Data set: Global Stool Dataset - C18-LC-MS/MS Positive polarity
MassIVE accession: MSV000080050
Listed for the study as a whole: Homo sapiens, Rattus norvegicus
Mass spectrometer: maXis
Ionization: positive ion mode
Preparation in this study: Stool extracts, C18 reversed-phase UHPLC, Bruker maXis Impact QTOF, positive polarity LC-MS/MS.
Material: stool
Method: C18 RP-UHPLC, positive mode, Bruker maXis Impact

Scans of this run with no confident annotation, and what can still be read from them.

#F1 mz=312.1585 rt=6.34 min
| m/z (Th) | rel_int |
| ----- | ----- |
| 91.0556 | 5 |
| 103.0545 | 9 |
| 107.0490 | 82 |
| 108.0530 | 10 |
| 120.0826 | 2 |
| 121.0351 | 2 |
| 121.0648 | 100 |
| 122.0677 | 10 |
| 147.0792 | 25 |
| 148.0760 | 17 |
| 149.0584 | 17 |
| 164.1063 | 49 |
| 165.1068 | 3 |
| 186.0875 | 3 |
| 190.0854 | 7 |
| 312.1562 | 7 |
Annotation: Best ion formula, uncertain: C19H22NO3+. This ion alone may not settle the call.
Fragment ions: 312.1562 C19H22NO3+ (precursor); 190.0854 C11H12NO2+ (loss of C8H10O); 164.1063 C10H14NO+ (loss of C9H8O2); 149.0584 C9H9O2+ (loss of C10H13NO); 147.0792 C10H11O+ (loss of C9H11NO2); 121.0648 C8H9O+ (loss of C11H13NO2); 107.0490 C7H7O+; 103.0545 C8H7+

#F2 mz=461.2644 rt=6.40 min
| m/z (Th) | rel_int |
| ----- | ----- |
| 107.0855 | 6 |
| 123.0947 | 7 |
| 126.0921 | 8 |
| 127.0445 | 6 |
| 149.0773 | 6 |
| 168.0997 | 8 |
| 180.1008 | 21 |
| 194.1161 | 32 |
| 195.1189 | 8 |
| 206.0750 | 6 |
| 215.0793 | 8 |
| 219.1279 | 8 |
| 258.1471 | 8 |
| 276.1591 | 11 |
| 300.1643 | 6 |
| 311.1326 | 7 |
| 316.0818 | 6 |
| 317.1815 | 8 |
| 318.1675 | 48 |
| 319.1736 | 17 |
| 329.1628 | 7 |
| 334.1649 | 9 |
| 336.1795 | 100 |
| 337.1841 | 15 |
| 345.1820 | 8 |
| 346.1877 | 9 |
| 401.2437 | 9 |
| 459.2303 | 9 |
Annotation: By mass alone: 126.0921 C7H12NO+, 107.0855 C8H11+.

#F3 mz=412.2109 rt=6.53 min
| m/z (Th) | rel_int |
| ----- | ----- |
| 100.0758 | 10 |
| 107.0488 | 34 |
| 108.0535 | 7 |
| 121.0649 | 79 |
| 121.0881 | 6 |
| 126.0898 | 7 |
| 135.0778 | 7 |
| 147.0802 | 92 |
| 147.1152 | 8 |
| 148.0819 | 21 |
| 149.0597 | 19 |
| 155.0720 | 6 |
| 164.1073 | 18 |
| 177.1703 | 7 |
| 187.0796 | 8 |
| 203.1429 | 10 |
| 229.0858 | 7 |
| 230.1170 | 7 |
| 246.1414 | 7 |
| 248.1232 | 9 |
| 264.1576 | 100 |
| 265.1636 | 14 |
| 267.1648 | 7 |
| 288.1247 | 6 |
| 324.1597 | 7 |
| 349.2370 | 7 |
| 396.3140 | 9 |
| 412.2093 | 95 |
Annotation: Best ion formula, uncertain: C24H30NO5+.
Fragment ions: 412.2093 C24H30NO5+ (precursor); 324.1597 C20H22NO3+ (loss of C4H8O2); 264.1576 C15H22NO3+ (loss of C9H8O2); 230.1170 C14H16NO2+ (loss of C10H14O3); 229.0858 C14H13O3+ (loss of C10H17NO2); 203.1429 C14H19O+; 164.1073 C10H14NO+; 149.0597 C9H9O2+; 147.1152 C11H15+; 147.0802 C10H11O+; 126.0898 C7H12NO+; 121.0649 C8H9O+; 107.0488 C7H7O+; 100.0758 C5H10NO+

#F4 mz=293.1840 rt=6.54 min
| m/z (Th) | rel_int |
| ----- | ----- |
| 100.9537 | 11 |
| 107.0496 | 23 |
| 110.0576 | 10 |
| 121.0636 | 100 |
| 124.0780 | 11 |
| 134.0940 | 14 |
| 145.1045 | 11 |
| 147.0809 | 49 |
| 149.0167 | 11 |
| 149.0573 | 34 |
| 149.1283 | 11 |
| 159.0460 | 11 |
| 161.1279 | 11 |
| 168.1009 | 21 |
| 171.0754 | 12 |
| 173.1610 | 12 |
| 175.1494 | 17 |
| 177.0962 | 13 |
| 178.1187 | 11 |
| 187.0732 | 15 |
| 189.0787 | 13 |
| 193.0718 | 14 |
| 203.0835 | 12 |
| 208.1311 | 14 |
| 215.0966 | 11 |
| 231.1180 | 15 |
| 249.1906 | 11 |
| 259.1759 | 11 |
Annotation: Best ion formula, uncertain: C16H25N2O3+. This scan alone may not settle the call.

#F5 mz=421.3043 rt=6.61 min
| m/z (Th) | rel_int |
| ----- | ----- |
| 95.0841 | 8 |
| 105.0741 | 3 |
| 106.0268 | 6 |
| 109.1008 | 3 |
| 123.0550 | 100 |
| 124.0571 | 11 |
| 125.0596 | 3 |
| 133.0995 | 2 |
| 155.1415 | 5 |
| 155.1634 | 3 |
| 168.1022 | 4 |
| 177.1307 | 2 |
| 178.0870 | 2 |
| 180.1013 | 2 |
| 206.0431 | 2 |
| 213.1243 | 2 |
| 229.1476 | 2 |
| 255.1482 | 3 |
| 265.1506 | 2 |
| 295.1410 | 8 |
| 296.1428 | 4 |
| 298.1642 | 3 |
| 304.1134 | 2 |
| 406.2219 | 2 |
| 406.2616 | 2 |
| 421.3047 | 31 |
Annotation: Formula candidates: C24H41N2O4+ 0.43.

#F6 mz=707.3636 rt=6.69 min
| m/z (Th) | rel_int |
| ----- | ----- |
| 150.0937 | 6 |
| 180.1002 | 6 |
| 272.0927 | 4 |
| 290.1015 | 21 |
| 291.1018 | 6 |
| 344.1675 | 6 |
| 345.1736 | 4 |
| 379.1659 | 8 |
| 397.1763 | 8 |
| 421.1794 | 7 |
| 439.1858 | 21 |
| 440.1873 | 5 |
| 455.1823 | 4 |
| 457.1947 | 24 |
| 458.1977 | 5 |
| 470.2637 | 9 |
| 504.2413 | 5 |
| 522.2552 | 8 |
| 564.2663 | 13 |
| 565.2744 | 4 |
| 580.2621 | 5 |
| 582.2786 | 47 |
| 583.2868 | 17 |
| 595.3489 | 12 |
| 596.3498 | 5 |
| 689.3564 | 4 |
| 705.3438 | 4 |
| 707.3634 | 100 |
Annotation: Formula candidates: C38H51N4O9+ 0.13.

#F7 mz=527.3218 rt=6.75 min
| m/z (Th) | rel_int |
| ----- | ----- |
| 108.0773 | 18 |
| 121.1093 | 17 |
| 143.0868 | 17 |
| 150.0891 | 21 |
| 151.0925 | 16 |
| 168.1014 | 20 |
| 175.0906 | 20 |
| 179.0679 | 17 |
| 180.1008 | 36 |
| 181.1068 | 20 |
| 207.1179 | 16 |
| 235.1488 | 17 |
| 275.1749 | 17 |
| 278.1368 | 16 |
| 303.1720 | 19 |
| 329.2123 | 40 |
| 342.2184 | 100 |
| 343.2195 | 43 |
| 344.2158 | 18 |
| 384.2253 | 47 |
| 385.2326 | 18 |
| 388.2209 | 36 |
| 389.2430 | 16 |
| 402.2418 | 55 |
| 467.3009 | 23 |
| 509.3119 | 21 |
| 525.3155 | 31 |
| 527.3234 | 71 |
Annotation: Best ion formula, uncertain: C29H43N4O5+. This scan alone may not settle the call.
Fragment ions: 527.3234 C29H43N4O5+ (precursor); 509.3119 C29H41N4O4+ (loss of H2O); 467.3009 C27H39N4O3+ (loss of C2H4O2); 402.2418 C27H32NO2+ (loss of C2H11N3O3); 388.2209 C21H30N3O4+ (loss of C8H13NO); 385.2326 C24H33O4+ (loss of C5H10N4O); 384.2253 C22H30N3O3+ (loss of C7H13NO2); 344.2158 C16H30N3O5+ (loss of C13H13N); 342.2184 C20H28N3O2+ (loss of C9H15NO3); 303.1720 C22H23O+; 278.1368 C15H20NO4+; 275.1749 C16H23N2O2+; 235.1488 C18H19+; 180.1008 C10H14NO2+; 168.1014 C9H14NO2+

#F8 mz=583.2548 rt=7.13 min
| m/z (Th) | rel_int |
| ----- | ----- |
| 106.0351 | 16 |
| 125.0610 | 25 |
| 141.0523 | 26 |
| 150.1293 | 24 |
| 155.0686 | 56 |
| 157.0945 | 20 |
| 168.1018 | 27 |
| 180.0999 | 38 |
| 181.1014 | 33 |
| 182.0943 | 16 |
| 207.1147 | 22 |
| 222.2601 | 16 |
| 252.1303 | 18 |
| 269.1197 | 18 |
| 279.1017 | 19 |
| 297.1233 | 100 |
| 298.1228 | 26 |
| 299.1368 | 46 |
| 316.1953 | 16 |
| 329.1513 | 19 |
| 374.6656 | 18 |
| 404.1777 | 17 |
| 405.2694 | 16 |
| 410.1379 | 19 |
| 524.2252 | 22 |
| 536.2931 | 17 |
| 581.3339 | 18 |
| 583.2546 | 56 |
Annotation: Best ion formula, uncertain: C33H35N4O6+.
Fragment ions: 583.2546 C33H35N4O6+ (precursor); 410.1379 C26H20NO4+ (loss of C7H15N3O2); 404.1777 C20H26N3O6+ (loss of C13H9N); 329.1513 C23H21O2+; 299.1368 C17H19N2O3+; 298.1228 C21H16NO+; 297.1233 C17H17N2O3+; 279.1017 C18H15O3+; 207.1147 C16H15+; 182.0943 C13H12N+; 181.1014 C14H13+; 168.1018 C9H14NO2+; 155.0686 C8H11O3+

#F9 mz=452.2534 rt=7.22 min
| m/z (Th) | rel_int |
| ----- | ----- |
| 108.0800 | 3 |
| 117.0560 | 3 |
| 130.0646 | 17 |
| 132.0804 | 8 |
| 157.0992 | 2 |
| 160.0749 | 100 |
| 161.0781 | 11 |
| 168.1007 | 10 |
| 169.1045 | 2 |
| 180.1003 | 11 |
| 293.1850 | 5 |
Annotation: Best ion formula, uncertain: C26H34N3O4+.
Fragment ions: 293.1850 C16H25N2O3+ (loss of C10H9NO); 180.1003 C10H14NO2+; 168.1007 C9H14NO2+; 160.0749 C10H10NO+; 132.0804 C9H10N+; 130.0646 C9H8N+

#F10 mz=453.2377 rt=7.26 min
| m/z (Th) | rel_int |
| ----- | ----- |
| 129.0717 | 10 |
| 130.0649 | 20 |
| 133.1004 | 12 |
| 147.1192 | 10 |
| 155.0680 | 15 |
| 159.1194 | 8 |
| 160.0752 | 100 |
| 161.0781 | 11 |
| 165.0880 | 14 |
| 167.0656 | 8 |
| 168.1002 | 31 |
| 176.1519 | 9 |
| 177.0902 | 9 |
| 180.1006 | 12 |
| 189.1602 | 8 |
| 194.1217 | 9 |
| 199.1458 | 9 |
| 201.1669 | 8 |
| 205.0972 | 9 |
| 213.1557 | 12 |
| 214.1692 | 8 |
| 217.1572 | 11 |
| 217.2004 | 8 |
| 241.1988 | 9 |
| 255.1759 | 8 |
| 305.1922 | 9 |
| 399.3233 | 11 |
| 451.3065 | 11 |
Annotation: By mass alone: 133.1004 C10H13+, 130.0649 C9H8N+. Possible markers: 130.0649 (indole methylene).

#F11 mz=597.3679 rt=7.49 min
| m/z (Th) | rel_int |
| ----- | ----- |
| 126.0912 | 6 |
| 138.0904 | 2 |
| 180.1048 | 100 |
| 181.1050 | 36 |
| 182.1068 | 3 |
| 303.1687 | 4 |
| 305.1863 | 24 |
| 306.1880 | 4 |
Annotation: Ion formula C33H49N4O6+; adduct and structure open.

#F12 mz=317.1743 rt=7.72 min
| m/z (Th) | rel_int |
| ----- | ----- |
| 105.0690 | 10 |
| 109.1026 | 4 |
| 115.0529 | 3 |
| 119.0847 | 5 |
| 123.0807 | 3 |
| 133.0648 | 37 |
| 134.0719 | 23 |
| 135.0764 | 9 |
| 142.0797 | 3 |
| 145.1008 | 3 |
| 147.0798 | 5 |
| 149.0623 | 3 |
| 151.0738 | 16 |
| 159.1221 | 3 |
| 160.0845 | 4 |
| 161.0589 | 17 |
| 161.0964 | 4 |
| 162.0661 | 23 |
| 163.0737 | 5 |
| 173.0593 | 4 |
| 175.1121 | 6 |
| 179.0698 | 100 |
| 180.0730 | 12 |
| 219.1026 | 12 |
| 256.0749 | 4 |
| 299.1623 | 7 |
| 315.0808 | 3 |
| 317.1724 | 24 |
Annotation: Ion C19H25O4+, likely [M+H]+ of C19H24O4; structure open.
Fragment ions: 317.1724 C19H25O4+ (precursor); 299.1623 C19H23O3+ (loss of H2O); 179.0698 C10H11O3+ (loss of C9H14O); 175.1121 C12H15O+ (loss of C7H10O3); 163.0737 C10H11O2+ (loss of C9H14O2); 161.0589 C10H9O2+ (loss of C9H16O2); 151.0738 C9H11O2+ (loss of C10H14O2); 147.0798 C10H11O+ (loss of C9H14O3); 133.0648 C9H9O+ (loss of C10H16O3); 119.0847 C9H11+ (loss of C10H14O4); 105.0690 C8H9+

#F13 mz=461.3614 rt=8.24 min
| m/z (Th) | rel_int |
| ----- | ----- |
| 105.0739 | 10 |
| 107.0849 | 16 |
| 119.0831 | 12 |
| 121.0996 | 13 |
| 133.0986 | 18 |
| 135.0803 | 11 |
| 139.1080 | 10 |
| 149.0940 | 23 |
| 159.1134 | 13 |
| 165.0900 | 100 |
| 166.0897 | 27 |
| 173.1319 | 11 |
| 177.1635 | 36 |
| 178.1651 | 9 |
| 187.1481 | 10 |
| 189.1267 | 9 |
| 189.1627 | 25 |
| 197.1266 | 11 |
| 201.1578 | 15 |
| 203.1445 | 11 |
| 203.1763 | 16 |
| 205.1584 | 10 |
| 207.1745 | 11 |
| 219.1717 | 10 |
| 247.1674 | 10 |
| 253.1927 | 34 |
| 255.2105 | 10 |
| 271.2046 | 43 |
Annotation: Best ion formula, uncertain: C29H49O4+.
Fragment ions: 271.2046 C19H27O+ (loss of C10H22O3); 255.2105 C19H27+; 253.1927 C19H25+; 247.1674 C16H23O2+; 219.1717 C15H23O+; 207.1745 C14H23O+; 205.1584 C14H21O+; 189.1627 C14H21+; 189.1267 C13H17O+; 187.1481 C14H19+; 177.1635 C13H21+; 173.1319 C13H17+; 165.0900 C10H13O2+; 135.0803 C9H11O+; 121.0996 C9H13+; 107.0849 C8H11+

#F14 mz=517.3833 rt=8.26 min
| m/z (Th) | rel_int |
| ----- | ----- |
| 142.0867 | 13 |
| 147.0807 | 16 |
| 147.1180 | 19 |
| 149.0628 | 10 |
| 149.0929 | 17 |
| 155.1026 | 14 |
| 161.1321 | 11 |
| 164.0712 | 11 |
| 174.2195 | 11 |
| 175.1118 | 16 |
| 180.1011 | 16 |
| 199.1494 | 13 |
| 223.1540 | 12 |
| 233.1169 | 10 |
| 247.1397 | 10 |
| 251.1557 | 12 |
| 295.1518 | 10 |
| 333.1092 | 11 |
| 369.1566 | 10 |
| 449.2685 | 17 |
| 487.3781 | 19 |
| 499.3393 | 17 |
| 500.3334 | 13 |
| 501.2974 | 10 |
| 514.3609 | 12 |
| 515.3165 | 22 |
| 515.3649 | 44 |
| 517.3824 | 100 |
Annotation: By mass alone: 161.1321 C12H17+, 142.0867 C7H12NO2+.

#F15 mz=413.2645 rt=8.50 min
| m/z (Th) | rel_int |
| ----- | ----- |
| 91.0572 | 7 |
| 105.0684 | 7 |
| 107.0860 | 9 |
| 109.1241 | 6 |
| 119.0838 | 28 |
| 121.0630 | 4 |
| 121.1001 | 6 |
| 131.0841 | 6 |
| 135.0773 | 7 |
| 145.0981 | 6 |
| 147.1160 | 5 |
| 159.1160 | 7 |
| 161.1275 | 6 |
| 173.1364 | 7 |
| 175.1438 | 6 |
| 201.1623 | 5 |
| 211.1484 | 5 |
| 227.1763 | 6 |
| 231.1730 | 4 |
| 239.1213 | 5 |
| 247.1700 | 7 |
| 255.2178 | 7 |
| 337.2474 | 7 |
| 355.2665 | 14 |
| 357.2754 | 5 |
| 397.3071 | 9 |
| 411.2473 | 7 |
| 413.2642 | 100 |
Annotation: Ion C24H38NaO4+, likely [M+Na]+ of C24H38O4; structure open.
Fragment ions: 413.2642 C24H38NaO4+ (precursor); 337.2474 C22H34NaO+ (loss of C2H4O3); 247.1700 C16H23O2+ (loss of C8H15NaO2); 231.1730 C16H23O+ (loss of C8H15NaO3); 211.1484 C16H19+; 201.1623 C15H21+; 159.1160 C12H15+; 147.1160 C11H15+; 135.0773 C7H12NaO+; 131.0841 C10H11+; 121.1001 C9H13+; 107.0860 C8H11+; 105.0684 C8H9+
